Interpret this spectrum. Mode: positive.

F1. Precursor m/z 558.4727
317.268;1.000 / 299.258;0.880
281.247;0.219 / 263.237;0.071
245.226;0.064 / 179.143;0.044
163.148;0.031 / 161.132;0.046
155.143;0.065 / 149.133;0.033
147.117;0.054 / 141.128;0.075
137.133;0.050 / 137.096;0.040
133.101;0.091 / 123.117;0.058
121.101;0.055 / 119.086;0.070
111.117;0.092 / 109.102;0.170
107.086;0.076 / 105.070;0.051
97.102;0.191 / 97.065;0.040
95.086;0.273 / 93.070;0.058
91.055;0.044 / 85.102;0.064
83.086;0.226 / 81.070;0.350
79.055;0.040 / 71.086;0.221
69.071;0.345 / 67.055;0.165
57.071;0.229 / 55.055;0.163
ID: C32H64NO6+; most likely C32H60O6 as [M+NH4]+. No structure assigned. Eluted at 879 s.
Fragment ions: 55.055 = C4H7+ | 57.071 = C4H9+ | 67.055 = C5H7+ | 69.071 = C5H9+ | 71.086 = C5H11+ | 79.055 = C6H7+ | 81.070 = C6H9+ | 83.086 = C6H11+ | 85.102 = C6H13+ | 91.055 = C7H7+ | 93.070 = C7H9+ | 95.086 = C7H11+ | 97.102 = C7H13+ | 105.070 = C8H9+ | 107.086 = C8H11+ | 109.102 = C8H13+ | 111.117 = C8H15+ | 119.086 = C9H11+ | 121.101 = C9H13+ | 123.117 = C9H15+ | 133.101 = C10H13+ | 137.096 = C9H13O+ | 137.133 = C10H17+ | 141.128 = C9H17O+ | 147.117 = C11H15+ | 155.143 = C10H19O+ | 161.132 = C12H17+ | 179.143 = C12H19O+ | 245.226 = C18H29+

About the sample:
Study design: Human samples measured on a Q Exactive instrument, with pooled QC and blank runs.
Method: Q Exactive
Run type: pooled QC
Dataset: data grenoble-08-06-2020-blabla
Tags: chu
Accession: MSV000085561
